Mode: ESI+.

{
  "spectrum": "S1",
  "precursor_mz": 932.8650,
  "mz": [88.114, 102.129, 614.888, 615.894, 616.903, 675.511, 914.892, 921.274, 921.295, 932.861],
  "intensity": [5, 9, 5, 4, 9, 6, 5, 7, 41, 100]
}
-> Best ion formula, uncertain: C59H114NO6+. Observed at 10.4 min.

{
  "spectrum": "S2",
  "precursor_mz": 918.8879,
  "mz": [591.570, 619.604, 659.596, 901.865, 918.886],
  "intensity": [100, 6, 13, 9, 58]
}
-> Ion C59H116NO5+, likely [M+NH4]+ of C59H112O5; structure open. Class: Glycerolipids. Observed at 11.4 min.
Peaks: 918.886 precursor | 901.865 C59H113O5+ (loss of NH3) | 619.604 C41H79O3+ | 591.570 C39H75O3+

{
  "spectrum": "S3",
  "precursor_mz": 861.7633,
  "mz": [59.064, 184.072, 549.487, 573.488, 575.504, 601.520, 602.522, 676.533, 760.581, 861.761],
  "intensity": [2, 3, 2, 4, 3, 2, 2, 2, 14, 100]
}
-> Best ion formula, uncertain: C53H101N2O6+. This ion alone may not settle the call. Observed at 10.1 min.

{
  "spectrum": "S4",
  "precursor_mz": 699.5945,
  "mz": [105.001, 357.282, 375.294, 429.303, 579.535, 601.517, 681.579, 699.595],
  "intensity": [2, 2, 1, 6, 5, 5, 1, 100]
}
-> Reads as inorganic or metal-containing ion. Observed at 9.0 min.

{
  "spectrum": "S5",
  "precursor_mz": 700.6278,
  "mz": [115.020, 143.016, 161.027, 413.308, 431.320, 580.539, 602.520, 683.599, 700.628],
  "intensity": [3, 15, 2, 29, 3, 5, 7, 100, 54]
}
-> [M+NH4]+ of C42H82O4S; a weak lead is octadecyl 3-(3-octadecoxy-3-oxopropyl)sulfanylpropanoate, CCCCCCCCCCCCCCCCCCOC(=O)CCSCCC(=O)OCCCCCCCCCCCCCCCCCC or something close to it. Observed at 10.0 min.
Peaks: 700.628 precursor | 683.599 C42H83O4S+ (loss of NH3) | 602.520 C35H72NO4S+ (loss of C7H14) | 143.016 C6H7O2S+
Structure candidates for C42H82O4S [M+NH4]+, most likely first: octadecyl 3-(3-octadecoxy-3-oxopropyl)sulfanylpropanoate, CCCCCCCCCCCCCCCCCCOC(=O)CCSCCC(=O)OCCCCCCCCCCCCCCCCCC, p=0.52 | CC(C)CCCCCCCCCCCCCCCOC(=O)CCSCCC(=O)OCCCCCCCCCCCCCCCC(C)C, p=0.11 | none of these, p=0.37

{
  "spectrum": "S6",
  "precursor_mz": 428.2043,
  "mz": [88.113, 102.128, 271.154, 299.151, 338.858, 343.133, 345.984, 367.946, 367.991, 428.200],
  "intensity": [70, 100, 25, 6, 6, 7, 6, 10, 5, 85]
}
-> Fragments with one fitting formula: 102.128 C6H16N+, 88.113 C5H14N+. Ranked ion formulas (unconfirmed): C17H35NO9P+, score 0.41; C24H30NO6+, score 0.15. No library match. Observed at 13.7 min.

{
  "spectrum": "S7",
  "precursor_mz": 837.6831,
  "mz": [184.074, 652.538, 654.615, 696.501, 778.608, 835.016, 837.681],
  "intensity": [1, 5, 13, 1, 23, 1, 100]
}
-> Probably SM 42:1;O2, C47H95N2O6P, as [M+Na]+. Observed at 8.5 min.
Peaks: 837.681 precursor | 778.608 C44H86NNaO6P+ (loss of C3H9N) | 652.538 C37H76NNaO4P+

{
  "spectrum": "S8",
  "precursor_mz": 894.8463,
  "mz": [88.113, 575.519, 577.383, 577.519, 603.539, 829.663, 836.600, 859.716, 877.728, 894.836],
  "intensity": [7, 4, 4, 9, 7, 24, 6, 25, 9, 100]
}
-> Best ion formula, uncertain: C56H112NO6+. Observed at 10.6 min.

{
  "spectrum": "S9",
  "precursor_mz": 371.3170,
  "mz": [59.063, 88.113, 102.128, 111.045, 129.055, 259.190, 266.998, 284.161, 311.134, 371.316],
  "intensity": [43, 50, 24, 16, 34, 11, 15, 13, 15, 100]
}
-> Fragments with one fitting formula: 102.128 C6H16N+, 88.113 C5H14N+. Formula: undetermined. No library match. Observed at 14.7 min.

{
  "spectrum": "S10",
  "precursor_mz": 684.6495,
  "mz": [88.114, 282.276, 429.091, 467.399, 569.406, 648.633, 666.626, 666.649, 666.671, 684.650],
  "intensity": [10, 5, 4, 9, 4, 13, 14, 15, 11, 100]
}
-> Best ion formula, uncertain: C42H86NO5+. Observed at 8.4 min.

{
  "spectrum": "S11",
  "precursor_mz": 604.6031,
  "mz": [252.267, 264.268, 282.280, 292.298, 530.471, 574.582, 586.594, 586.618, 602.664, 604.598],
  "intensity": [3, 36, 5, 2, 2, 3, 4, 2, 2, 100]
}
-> Best ion formula, uncertain: C40H78NO2+. This ion alone may not settle the call. Observed at 8.5 min.
Peaks: 604.598 precursor | 586.594 C40H76NO+ (loss of H2O) | 292.298 C20H38N+ | 282.280 C18H36NO+ | 264.268 C18H34N+

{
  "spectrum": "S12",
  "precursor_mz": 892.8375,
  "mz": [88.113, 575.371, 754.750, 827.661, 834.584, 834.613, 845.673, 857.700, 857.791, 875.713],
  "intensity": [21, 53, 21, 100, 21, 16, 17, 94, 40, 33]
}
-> Best ion formula, uncertain: C56H110NO6+. This scan alone may not settle the call. Observed at 10.4 min.

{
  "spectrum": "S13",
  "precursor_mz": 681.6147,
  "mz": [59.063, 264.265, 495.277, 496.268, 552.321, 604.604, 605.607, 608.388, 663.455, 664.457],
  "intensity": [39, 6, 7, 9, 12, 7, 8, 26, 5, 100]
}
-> Ion formula C41H81N2O5+; adduct and structure open. This ion alone may not settle the call. Observed at 8.4 min.

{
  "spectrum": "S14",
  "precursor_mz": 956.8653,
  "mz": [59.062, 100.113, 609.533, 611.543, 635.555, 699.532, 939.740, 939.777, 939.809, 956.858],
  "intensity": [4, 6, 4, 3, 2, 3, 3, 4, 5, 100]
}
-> Best ion formula, uncertain: C61H114NO6+. Observed at 10.4 min.

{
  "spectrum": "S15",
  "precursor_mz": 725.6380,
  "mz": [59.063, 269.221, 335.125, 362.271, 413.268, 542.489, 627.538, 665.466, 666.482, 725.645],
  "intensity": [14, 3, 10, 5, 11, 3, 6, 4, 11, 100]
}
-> Best ion formula, uncertain: C43H85N2O6+. This ion alone may not settle the call. Observed at 9.1 min.

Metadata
Sample origin: Mus musculus
This injection: genotype: db/db; health: diabetic; enos background: +/+; material: retina
Study: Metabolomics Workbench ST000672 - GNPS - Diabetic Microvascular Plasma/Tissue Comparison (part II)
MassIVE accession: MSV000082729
